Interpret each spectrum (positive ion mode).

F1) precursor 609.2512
# abundant, 30-100%
233.102 [C10H17O6+]	251.103	279.138 [C19H19O2+]	297.148 [C19H21O3+]	298.152	309.143	310.149	315.160 [C19H23O4+]	316.164	321.147 [C21H21O3+]	345.147	363.164 [C16H27O9+]	577.615
# less abundant, 5-30%
411.181 [C24H27O6+]
Interpretation: Ion formula probably C30H41O13+. A better scan would help confirm this. tR 3.2 min.

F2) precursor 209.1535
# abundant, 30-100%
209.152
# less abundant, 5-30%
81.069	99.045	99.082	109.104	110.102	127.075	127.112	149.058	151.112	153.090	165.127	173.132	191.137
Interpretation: Ion formula probably C13H21O2+. tR 3.5 min.

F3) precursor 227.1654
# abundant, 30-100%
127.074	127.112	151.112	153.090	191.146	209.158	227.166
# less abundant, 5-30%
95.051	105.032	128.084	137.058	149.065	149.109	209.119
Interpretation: Ion formula probably C13H23O3+. A better scan would help confirm this. tR 3.6 min.

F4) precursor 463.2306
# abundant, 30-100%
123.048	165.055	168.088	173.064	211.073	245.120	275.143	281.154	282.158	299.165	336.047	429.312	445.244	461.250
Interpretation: Ion formula probably C25H35O8+. A better scan would help confirm this. Some main peaks are unassigned, so the spectrum may be mixed. tR 3.6 min.

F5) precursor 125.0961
# abundant, 30-100%
107.084 [C8H11+ (loss of H2O)]	125.097 [C8H13O+ precursor]
# less abundant, 5-30%
81.078	82.075	97.101 [C7H13+ (loss of CO)]	108.089
Interpretation: C8H13O+; most likely C8H12O as [M+H]+. No structure assigned. tR 3.4 min.
Structure candidates for C8H12O [M+H]+, most likely first: 2,3-Dimethyl-2-cyclohexen-1-one, CC1=C(C)C(=O)CCC1, p=14% | 3,5,5-trimethyl-2-cyclopenten-1-one, CC1=CC(=O)C(C)(C)C1, p=9% | 3,4,4-Trimethyl-2-cyclopenten-1-one, CC1=CC(=O)CC1(C)C, p=3% | none of these, p=74%

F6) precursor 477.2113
# abundant, 30-100%
279.137 [C19H19O2+]	297.149 [C19H21O3+]
# less abundant, 5-30%
195.080 [C14H11O+]	199.076 [C13H11O2+]	211.075 [C14H11O2+]	213.091 [C14H13O2+]	223.073 [C15H11O2+]	237.091 [C16H13O2+]	251.107 [C17H15O2+]	252.104	280.141	298.149	299.157	315.163
Interpretation: C25H33O9+; most likely C25H32O9 as [M+H]+. No structure assigned. tR 3.3 min.

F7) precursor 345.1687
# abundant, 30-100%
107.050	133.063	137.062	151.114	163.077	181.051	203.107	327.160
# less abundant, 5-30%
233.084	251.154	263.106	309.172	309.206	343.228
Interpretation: C20H25O5+; most likely C20H24O5 as [M+H]+. No structure assigned. Some main peaks are unassigned, so the spectrum may be mixed. tR 3.3 min.

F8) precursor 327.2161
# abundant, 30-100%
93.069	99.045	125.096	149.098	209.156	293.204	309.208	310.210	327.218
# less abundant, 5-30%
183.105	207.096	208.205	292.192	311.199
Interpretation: Ion formula probably C18H31O5+. A better scan would help confirm this. tR 3.4 min.

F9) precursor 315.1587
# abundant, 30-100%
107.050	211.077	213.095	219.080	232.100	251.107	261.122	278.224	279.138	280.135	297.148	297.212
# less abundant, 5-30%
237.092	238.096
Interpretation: Ion formula C19H23O4+; adduct and structure open. Some main peaks are unassigned, so the spectrum may be mixed. tR 3.3 min.

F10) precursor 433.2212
# abundant, 30-100%
107.050 [C7H7O+]	159.080 [C11H11O+]	167.071 [C9H11O3+]	205.087 [C12H13O3+]	235.094	245.140 [C12H21O5+]	265.111	307.139	307.170 [C21H23O2+]	349.180 [C23H25O3+ (loss of CH8O4)]	401.157
# less abundant, 5-30%
145.065 [C10H9O+]	147.075	361.182 [C24H25O3+ (loss of H8O4)]
Interpretation: Ion formula probably C24H33O7+. A better scan would help confirm this. tR 3.6 min.
Structure candidates for C24H32O7 [M+H]+, most likely first: CCOC(=O)OC1(C(=O)CO)CCC2C3CCC4=CC(=O)C=CC4(C)C3C(O)CC21C, p=21% | CCOC(=O)OC1(C(=O)OC)CCC2C3CCC4=CC(=O)C=CC4(C)C3C(O)CC21C, p=4% | CCOC(=O)OCC(=O)C1(O)CCC2C3CCC4=CC(=O)C=CC4(C)C3C(O)CC21C, p=4% | COCC(=O)OCC(=O)C1(O)CCC2C3CCC4=CC(=O)C=CC4(C)C3C(O)CC21C, p=3% | none of these, p=68%

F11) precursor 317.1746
# abundant, 30-100%
107.049 [C7H7O+]	133.064 [C9H9O+]
# less abundant, 5-30%
108.053	145.066 [C10H9O+]	147.081 [C10H11O+]	149.059 [C9H9O2+]	150.066	161.093	187.109	187.143	281.153 [C19H21O2+ (loss of 2 H2O)]	282.154	299.155	301.163
Interpretation: C19H25O4+; most likely C19H24O4 as [M+H]+. No structure assigned. tR 3.2 min.

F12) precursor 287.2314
# abundant, 30-100%
184.170 [C11H22NO+ (piece *CCCNC(=O)CCCCCCC)]
# less abundant, 5-30%
92.058	93.069 [C7H9+]	97.046	155.104	174.075	184.096	185.173	227.112	227.148	244.181	251.160	280.097	287.234 [C15H31N2O3+ precursor]
Interpretation: [M+H]+ of C15H30N2O3, probably carboxymethyl-dimethyl-[3-(octanoylamino)propyl]azanium, CCCCCCCC(=O)NCCC[N+](C)(C)CC(=O)[O-]. A better scan would help confirm this. tR 3.3 min.
Structure candidates for C15H30N2O3 [M+H]+, most likely first: carboxymethyl-dimethyl-[3-(octanoylamino)propyl]azanium, CCCCCCCC(=O)NCCC[N+](C)(C)CC(=O)[O-], p=72% | none of these, p=28%

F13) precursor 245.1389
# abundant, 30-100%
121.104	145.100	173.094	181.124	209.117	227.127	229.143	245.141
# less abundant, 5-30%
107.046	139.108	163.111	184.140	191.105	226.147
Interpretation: Ion formula probably C12H21O5+. tR 3.2 min.

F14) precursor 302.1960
# abundant, 30-100%
209.115 [C12H17O3+ (loss of C3H11NO2)]	267.160 [C15H23O4+ (loss of H2O + NH3)]
# less abundant, 5-30%
95.052	163.116	167.109	171.119	181.124 [C11H17O2+]	189.126 [C13H17O+]	191.113	249.150 [C15H21O3+ (loss of 2 H2O + NH3)]	251.167	268.163	283.172	302.198 [C15H28NO5+ precursor]
Interpretation: Ion formula probably C15H28NO5+. tR 3.1 min.

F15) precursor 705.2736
# abundant, 30-100%
181.050 [C9H9O4+]	343.105 [C15H19O9+]
# less abundant, 5-30%
125.046 [C3H9O5+]	163.077 [C10H11O2+]	177.090 [C11H13O2+]	182.053	199.060 [C9H11O5+]	219.100 [C13H15O3+]	251.128 [C14H19O4+]	344.104	351.227	367.209	505.180	699.370
Interpretation: C35H45O15+; most likely C35H44O15 as [M+H]+. No structure assigned. A better scan would help confirm this. tR 3.5 min.
Structure candidates for C35H44O15 [M+H]+, most likely first: COc1cc(CC(CO)C(CO)Cc2ccc(OC3OC(COC(=O)c4cc(OC)c(O)c(OC)c4)C(O)C(O)C3O)c(OC)c2)ccc1O (in silico), p=14% | none of these, p=86%

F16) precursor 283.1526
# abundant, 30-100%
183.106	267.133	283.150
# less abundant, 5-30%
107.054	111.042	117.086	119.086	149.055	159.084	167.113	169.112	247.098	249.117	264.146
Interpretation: No confident formula. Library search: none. tR 3.2 min.

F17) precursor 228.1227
# abundant, 30-100%
105.034 [C7H5O+]	125.095 [C8H13O+]	127.112 [C8H15O+]	149.059 [C9H9O2+ (loss of C2H9NO2)]	211.096 [C11H15O4+ (loss of NH3)]	211.125
# less abundant, 5-30%
106.042	115.085	153.093 [C9H13O2+ (loss of C2H5NO2)]	173.181	193.123	209.150	211.144	212.102
Interpretation: Ion formula probably C11H18NO4+. tR 3.3 min.

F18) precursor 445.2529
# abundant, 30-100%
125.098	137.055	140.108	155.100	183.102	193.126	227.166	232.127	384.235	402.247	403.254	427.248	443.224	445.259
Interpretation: Neutral losses: HNCO to 402.247. No confident formula. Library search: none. tR 3.7 min.

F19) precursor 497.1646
# abundant, 30-100%
151.041 [C8H7O3+]	169.051 [C8H9O4+]	185.082 [C9H13O4+]	295.085 [C14H15O7+]	313.089 [C14H17O8+]	314.094
# less abundant, 5-30%
107.044	137.060 [C8H9O2+]	175.107	267.121 [C14H19O5+]	271.105 [C9H19O9+]	297.146 [C19H21O3+]	315.159 [C19H23O4+]	362.163
Interpretation: Ion formula probably C23H29O12+. tR 3.3 min.
Structure candidates for C23H28O12 [M+H]+, most likely first: COc1cc(C(=O)OCC2OC(Oc3cc(OC)c(OC)c(OC)c3)C(O)C(O)C2O)ccc1O, p=11% | none of these, p=89%

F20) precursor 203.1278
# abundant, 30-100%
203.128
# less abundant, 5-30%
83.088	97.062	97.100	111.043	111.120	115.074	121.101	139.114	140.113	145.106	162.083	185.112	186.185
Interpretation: C10H19O4+; most likely C10H18O4 as [M+H]+. No structure assigned. tR 3.5 min.

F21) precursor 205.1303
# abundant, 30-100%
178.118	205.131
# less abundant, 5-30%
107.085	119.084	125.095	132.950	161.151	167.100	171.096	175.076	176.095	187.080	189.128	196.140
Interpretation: Ion formula probably C10H18N2NaO+. A better scan would help confirm this. tR 3.3 min.

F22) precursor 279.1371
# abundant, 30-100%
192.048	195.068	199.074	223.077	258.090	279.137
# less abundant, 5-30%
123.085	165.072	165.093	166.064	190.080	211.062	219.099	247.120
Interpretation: Ion formula probably C19H19O2+. Another ion of the same compound would help confirm this. Some main peaks are unassigned, so the spectrum may be mixed. tR 3.3 min.

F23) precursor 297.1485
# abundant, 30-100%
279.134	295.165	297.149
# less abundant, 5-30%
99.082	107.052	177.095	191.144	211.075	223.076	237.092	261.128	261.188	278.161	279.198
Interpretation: Ion formula probably C19H21O3+. tR 3.3 min.

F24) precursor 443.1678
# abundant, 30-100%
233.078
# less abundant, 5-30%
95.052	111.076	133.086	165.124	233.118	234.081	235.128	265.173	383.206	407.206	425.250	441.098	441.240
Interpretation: Ion formula probably C22H28NaO8+. tR 3.3 min.

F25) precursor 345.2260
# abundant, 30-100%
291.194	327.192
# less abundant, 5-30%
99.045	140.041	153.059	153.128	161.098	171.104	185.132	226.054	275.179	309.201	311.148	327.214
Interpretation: Ion formula probably C18H33O6+. Some main peaks are unassigned, so the spectrum may be mixed. tR 3.6 min.

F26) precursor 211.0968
# abundant, 30-100%
105.034 [C7H5O+ benzoyl]	149.060 [C9H9O2+ (piece *CCOC(=O)c1ccccc1)]
# less abundant, 5-30%
150.064	211.099
# low abundance, 0-5%
106.036	123.044
Interpretation: [M+H]+ of C11H14O4, probably 2-(2-Hydroxyethoxy)ethyl benzoate, O=C(OCCOCCO)c1ccccc1. Class: Benzene and substituted derivatives. tR 3.3 min.
Structure candidates for C11H14O4 [M+H]+, most likely first: 2-(2-Hydroxyethoxy)ethyl benzoate, O=C(OCCOCCO)c1ccccc1, p=74% | none of these, p=26%

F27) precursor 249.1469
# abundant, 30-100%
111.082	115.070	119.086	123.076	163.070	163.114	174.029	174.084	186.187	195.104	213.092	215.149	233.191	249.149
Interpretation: Ion formula probably C13H22NaO3+. Another ion of the same compound would help confirm this. Some main peaks are unassigned, so the spectrum may be mixed. tR 3.4 min.

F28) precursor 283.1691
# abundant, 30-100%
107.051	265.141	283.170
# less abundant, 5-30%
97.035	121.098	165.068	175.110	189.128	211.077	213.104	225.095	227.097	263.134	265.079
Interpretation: Ion formula probably C19H23O2+. tR 3.6 min.

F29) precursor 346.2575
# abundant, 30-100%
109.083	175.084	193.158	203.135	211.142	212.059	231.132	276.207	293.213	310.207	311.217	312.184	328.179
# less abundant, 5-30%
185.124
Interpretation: No confident formula. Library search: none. tR 3.4 min.

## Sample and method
Species: Homo sapiens
MS platform: maXis
Preparation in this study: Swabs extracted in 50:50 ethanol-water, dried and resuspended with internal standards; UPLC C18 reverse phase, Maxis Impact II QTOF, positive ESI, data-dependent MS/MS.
Material: skin swab, upper back
Time: Week 11
Method: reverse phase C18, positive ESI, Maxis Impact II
Clinical group: healthy
Dataset: Lululemon clothes study
Tags: clothes, beauty
